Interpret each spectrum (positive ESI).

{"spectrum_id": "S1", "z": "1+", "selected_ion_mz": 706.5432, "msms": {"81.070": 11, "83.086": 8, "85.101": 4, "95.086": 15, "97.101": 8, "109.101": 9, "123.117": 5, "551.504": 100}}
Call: Ion formula probably C38H77NO8P+. This scan alone may not settle the call. Confidence 0.65. RT = 6.7 min.
Peak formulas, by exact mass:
  81.070 C6H9+
  83.086 C6H11+
  85.101 C6H13+
  95.086 C7H11+
  97.101 C7H13+
  109.101 C8H13+
  123.117 C9H15+
  551.504 C35H67O4+

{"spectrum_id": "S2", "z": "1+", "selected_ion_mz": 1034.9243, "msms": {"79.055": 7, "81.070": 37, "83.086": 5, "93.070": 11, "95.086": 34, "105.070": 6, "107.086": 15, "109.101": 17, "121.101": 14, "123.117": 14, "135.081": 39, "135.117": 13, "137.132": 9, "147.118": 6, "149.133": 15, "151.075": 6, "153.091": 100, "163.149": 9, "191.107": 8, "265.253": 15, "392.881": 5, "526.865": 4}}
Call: By mass alone: 163.149 C12H19+, 149.133 C11H17+, 147.118 C11H15+, 137.132 C10H17+, 135.117 C10H15+, 123.117 C9H15+, 121.101 C9H13+, 109.101 C8H13+, 107.086 C8H11+, 105.070 C8H9+, 95.086 C7H11+, 93.070 C7H9+, 83.086 C6H11+, 81.070 C6H9+, 79.055 C6H7+. RT = 6.8 min

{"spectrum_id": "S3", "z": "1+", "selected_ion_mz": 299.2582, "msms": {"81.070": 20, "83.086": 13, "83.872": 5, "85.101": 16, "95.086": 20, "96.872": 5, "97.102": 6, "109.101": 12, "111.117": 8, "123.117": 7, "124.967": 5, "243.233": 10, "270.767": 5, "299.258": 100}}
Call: A weak lead: MG 15:0, C18H36O4, [M+H-H2O]+. Confidence 0.62. RT = 6.9 min.
Peak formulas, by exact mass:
  81.070 C6H9+
  83.086 C6H11+
  85.101 C6H13+
  95.086 C7H11+
  97.102 C7H13+
  109.101 C8H13+
  111.117 C8H15+
  123.117 C9H15+
  243.233 C15H31O2+ (C3H4O lost)
  299.258 precursor

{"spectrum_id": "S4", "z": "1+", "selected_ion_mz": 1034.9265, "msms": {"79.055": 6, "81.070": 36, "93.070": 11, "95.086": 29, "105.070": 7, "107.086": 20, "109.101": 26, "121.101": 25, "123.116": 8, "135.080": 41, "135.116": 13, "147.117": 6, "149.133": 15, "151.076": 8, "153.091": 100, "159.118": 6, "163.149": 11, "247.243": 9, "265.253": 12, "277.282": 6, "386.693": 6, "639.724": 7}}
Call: By mass alone: 163.149 C12H19+, 149.133 C11H17+, 147.117 C11H15+, 135.116 C10H15+, 123.116 C9H15+, 121.101 C9H13+, 109.101 C8H13+, 107.086 C8H11+, 105.070 C8H9+, 95.086 C7H11+, 93.070 C7H9+, 81.070 C6H9+, 79.055 C6H7+. RT = 7.0 min

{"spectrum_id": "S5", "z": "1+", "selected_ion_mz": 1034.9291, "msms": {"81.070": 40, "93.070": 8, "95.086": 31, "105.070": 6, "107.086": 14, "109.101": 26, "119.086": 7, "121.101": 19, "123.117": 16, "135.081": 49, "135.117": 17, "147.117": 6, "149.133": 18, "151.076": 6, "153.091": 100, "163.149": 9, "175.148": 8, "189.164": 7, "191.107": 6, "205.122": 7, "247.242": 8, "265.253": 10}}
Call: By mass alone: 163.149 C12H19+, 149.133 C11H17+, 147.117 C11H15+, 135.117 C10H15+, 135.081 C9H11O+, 123.117 C9H15+, 121.101 C9H13+, 119.086 C9H11+, 109.101 C8H13+, 107.086 C8H11+, 105.070 C8H9+, 95.086 C7H11+, 93.070 C7H9+, 81.070 C6H9+. RT = 7.0 min

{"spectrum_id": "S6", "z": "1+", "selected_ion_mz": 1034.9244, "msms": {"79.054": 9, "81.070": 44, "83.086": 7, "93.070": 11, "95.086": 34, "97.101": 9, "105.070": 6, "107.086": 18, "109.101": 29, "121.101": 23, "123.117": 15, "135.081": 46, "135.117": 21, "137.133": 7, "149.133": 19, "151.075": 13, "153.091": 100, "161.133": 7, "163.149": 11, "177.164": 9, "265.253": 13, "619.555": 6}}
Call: By mass alone: 163.149 C12H19+, 161.133 C12H17+, 149.133 C11H17+, 137.133 C10H17+, 135.117 C10H15+, 123.117 C9H15+, 121.101 C9H13+, 109.101 C8H13+, 107.086 C8H11+, 105.070 C8H9+, 97.101 C7H13+, 95.086 C7H11+, 93.070 C7H9+, 83.086 C6H11+, 81.070 C6H9+, 79.054 C6H7+. RT = 7.0 min

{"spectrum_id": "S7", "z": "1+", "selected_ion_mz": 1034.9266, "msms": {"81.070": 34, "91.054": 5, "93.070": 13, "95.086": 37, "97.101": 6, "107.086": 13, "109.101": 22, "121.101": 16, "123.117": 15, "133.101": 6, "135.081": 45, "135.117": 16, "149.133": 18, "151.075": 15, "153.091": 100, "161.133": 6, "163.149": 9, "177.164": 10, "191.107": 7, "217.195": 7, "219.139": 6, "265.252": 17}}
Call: By mass alone: 163.149 C12H19+, 161.133 C12H17+, 149.133 C11H17+, 135.117 C10H15+, 135.081 C9H11O+, 133.101 C10H13+, 123.117 C9H15+, 121.101 C9H13+, 109.101 C8H13+, 107.086 C8H11+, 97.101 C7H13+, 95.086 C7H11+, 93.070 C7H9+, 91.054 C7H7+, 81.070 C6H9+. RT = 7.0 min

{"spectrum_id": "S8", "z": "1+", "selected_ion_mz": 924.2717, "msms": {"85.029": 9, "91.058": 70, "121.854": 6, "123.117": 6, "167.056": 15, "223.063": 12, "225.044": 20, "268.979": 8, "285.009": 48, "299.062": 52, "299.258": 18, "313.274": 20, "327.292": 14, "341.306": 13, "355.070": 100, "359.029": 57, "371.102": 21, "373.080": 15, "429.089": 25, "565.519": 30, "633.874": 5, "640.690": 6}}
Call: Likely siloxane background ion. Confidence 0.95. RT = 7.1 min

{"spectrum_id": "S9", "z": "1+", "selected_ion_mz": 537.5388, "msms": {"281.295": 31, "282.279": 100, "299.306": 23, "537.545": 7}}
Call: [M+H]+ of C34H68N2O2; probably N-[2-(hexadecanoylamino)ethyl]hexadecanamide, CCCCCCCCCCCCCCCC(=O)NCCNC(=O)CCCCCCCCCCCCCCC or a near isomer. Likely class: Fatty Acyls. Confidence 0.73. RT = 7.1 min.
Chance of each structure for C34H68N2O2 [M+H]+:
  73% N-[2-(hexadecanoylamino)ethyl]hexadecanamide, CCCCCCCCCCCCCCCC(=O)NCCNC(=O)CCCCCCCCCCCCCCC
  4% 2-hexyl-N-[2-(2-hexyldecanoylamino)ethyl]decanamide, CCCCCCCCC(CCCCCC)C(=O)NCCNC(=O)C(CCCCCC)CCCCCCCC
  23% other
Peak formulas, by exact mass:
  281.295 C18H37N2+
  282.279 C18H36NO+
  299.306 C18H39N2O+

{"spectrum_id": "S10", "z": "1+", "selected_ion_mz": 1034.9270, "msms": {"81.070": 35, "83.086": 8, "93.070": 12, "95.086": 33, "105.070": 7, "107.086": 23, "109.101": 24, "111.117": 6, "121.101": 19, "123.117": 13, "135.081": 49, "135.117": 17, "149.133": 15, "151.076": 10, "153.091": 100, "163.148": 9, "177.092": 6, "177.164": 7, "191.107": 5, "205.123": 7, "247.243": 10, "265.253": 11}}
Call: By mass alone: 163.148 C12H19+, 149.133 C11H17+, 135.117 C10H15+, 135.081 C9H11O+, 123.117 C9H15+, 121.101 C9H13+, 111.117 C8H15+, 109.101 C8H13+, 107.086 C8H11+, 105.070 C8H9+, 95.086 C7H11+, 93.070 C7H9+, 83.086 C6H11+, 81.070 C6H9+. RT = 7.1 min

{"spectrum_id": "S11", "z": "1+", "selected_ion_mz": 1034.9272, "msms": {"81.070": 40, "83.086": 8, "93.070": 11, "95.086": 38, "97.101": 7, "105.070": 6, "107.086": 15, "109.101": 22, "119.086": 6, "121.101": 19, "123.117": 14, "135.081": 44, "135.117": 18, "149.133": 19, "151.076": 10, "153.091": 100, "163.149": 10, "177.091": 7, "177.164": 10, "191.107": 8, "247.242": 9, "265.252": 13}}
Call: By mass alone: 163.149 C12H19+, 149.133 C11H17+, 135.117 C10H15+, 123.117 C9H15+, 121.101 C9H13+, 119.086 C9H11+, 109.101 C8H13+, 107.086 C8H11+, 105.070 C8H9+, 97.101 C7H13+, 95.086 C7H11+, 93.070 C7H9+, 83.086 C6H11+, 81.070 C6H9+. RT = 7.2 min

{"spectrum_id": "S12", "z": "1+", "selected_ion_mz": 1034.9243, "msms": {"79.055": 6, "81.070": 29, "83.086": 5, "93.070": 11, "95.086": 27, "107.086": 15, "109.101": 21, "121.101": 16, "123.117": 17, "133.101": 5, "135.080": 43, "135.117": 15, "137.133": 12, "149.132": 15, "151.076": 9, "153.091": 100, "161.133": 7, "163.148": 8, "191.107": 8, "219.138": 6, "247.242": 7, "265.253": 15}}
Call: By mass alone: 163.148 C12H19+, 161.133 C12H17+, 149.132 C11H17+, 137.133 C10H17+, 135.117 C10H15+, 133.101 C10H13+, 123.117 C9H15+, 121.101 C9H13+, 109.101 C8H13+, 107.086 C8H11+, 95.086 C7H11+, 93.070 C7H9+, 83.086 C6H11+, 81.070 C6H9+, 79.055 C6H7+. RT = 7.4 min

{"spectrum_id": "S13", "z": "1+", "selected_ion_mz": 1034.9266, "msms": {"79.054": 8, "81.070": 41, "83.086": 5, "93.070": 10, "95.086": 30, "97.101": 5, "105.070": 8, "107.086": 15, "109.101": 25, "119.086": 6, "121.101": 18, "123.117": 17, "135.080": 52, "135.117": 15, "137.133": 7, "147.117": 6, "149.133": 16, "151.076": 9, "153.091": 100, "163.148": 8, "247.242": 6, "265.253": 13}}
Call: By mass alone: 163.148 C12H19+, 149.133 C11H17+, 147.117 C11H15+, 137.133 C10H17+, 135.117 C10H15+, 123.117 C9H15+, 121.101 C9H13+, 119.086 C9H11+, 109.101 C8H13+, 107.086 C8H11+, 105.070 C8H9+, 97.101 C7H13+, 95.086 C7H11+, 93.070 C7H9+, 83.086 C6H11+, 81.070 C6H9+, 79.054 C6H7+. RT = 7.4 min

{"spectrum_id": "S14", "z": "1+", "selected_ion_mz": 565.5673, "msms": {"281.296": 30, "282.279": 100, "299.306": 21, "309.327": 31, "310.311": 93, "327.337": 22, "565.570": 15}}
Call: Tentatively N-[2-(hexadecanoylamino)ethyl]octadecanamide, CCCCCCCCCCCCCCCCCC(=O)NCCNC(=O)CCCCCCCCCCCCCCC or a related isomer (C36H72N2O2, [M+H]+). Likely class: Fatty Acyls. Confidence 0.64. RT = 7.5 min.
Chance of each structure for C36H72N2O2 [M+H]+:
  64% N-[2-(hexadecanoylamino)ethyl]octadecanamide, CCCCCCCCCCCCCCCCCC(=O)NCCNC(=O)CCCCCCCCCCCCCCC
  36% other
Peak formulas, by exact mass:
  281.296 C18H37N2+
  282.279 C18H36NO+
  299.306 C18H39N2O+
  309.327 C20H41N2+
  310.311 C20H40NO+
  327.337 C20H43N2O+
  565.570 precursor

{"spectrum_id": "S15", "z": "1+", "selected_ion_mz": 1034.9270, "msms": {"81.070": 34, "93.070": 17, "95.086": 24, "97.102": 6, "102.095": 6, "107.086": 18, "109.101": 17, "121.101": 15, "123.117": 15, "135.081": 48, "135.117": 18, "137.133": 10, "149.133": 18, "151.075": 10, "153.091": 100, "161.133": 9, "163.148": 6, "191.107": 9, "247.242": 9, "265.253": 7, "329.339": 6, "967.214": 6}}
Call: By mass alone: 163.148 C12H19+, 161.133 C12H17+, 149.133 C11H17+, 137.133 C10H17+, 135.117 C10H15+, 135.081 C9H11O+, 123.117 C9H15+, 121.101 C9H13+, 109.101 C8H13+, 107.086 C8H11+, 97.102 C7H13+, 95.086 C7H11+, 93.070 C7H9+, 81.070 C6H9+. RT = 7.5 min

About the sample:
Species: Bacillus subtilis
Acquired on: Q Exactive
Dataset: Bacillus-Fungus interaction IV
Repository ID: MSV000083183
